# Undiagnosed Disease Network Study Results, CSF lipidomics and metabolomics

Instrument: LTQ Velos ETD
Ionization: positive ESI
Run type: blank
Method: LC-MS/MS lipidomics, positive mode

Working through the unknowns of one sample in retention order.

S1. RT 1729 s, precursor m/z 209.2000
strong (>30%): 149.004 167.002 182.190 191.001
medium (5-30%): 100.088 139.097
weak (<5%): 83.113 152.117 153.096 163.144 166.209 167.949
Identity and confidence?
Ion formula probably C13H25N2+. This scan alone may not settle the call. Some main peaks are unassigned, so the spectrum may be mixed.

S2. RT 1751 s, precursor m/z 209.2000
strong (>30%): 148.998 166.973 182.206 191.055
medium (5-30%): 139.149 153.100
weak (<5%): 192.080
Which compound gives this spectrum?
Ion formula C13H25N2+; adduct and structure open. This scan alone may not settle the call. Some main peaks are unassigned, so the spectrum may be mixed.

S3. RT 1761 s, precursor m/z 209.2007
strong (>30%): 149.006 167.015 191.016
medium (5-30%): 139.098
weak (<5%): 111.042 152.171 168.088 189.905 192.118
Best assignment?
Likely siloxane background ion. This scan alone may not settle the call. Estimated probability 0.93.

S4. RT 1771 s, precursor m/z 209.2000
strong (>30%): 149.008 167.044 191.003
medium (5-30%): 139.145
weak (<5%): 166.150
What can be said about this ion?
Ion formula probably C13H25N2+. This scan alone may not settle the call. Some main peaks are unassigned, so the spectrum may be mixed.

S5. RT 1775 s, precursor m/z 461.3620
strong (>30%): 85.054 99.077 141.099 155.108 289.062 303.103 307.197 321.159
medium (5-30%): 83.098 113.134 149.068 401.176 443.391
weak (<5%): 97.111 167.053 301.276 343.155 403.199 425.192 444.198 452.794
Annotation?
Ion formula probably C29H49O4+. This ion alone may not settle the call. Some main peaks are unassigned, so the spectrum may be mixed.

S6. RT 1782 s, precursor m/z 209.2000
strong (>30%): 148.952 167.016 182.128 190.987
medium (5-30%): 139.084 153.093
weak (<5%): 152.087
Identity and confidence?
Ion formula probably C13H25N2+. This scan alone may not settle the call. Some main peaks are unassigned, so the spectrum may be mixed.

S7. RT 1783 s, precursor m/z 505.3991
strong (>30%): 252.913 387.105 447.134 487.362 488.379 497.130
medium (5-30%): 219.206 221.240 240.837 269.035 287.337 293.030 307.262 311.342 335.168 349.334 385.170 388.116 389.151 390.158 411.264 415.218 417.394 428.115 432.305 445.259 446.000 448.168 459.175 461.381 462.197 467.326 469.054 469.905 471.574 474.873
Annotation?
Ion formula probably C30H53N2O4+. This scan alone may not settle the call.

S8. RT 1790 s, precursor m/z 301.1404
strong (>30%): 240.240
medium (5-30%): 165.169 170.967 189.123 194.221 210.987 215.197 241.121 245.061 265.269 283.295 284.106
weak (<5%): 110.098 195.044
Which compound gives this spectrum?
Ion formula probably C16H22NaO4+. This ion alone may not settle the call.

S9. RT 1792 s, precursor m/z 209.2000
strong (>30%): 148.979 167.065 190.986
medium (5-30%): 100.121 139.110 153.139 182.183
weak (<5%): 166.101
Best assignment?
Ion formula probably C13H25N2+. This scan alone may not settle the call. Some main peaks are unassigned, so the spectrum may be mixed.

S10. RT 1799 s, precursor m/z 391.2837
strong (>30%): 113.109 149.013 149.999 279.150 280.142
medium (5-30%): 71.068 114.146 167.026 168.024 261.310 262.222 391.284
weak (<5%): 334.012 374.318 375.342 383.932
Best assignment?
Ion formula probably C24H39O4+. This scan alone may not settle the call. Some main peaks are unassigned, so the spectrum may be mixed.

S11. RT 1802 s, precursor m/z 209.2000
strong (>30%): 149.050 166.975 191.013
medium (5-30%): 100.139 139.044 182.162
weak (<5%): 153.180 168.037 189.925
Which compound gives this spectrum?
Ion formula probably C13H25N2+. This scan alone may not settle the call. Some main peaks are unassigned, so the spectrum may be mixed.

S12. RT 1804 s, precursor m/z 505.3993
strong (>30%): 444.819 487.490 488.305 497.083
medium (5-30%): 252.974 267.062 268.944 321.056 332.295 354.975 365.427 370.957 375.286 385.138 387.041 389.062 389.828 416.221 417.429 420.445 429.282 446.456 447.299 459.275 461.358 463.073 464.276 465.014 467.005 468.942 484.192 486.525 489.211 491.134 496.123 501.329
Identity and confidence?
Ion formula probably C30H53N2O4+. This scan alone may not settle the call. Some main peaks are unassigned, so the spectrum may be mixed.

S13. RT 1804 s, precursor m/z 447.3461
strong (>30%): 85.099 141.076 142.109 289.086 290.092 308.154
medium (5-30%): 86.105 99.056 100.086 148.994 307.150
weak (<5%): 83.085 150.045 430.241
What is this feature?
Ion formula probably C28H47O4+. This scan alone may not settle the call. Some main peaks are unassigned, so the spectrum may be mixed.

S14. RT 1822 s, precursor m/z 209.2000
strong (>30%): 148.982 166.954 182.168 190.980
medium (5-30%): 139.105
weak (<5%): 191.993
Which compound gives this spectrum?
Likely siloxane background ion. This scan alone may not settle the call. Estimated probability 0.93.

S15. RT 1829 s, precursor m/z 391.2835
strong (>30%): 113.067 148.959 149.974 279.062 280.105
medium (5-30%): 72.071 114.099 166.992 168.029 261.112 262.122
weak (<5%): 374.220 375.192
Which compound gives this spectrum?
Ion formula probably C24H39O4+. This scan alone may not settle the call. Some main peaks are unassigned, so the spectrum may be mixed.

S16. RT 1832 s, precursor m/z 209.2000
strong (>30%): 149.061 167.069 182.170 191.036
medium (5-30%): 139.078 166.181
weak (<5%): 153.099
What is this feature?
Likely siloxane background ion. This scan alone may not settle the call. Estimated probability 0.93.
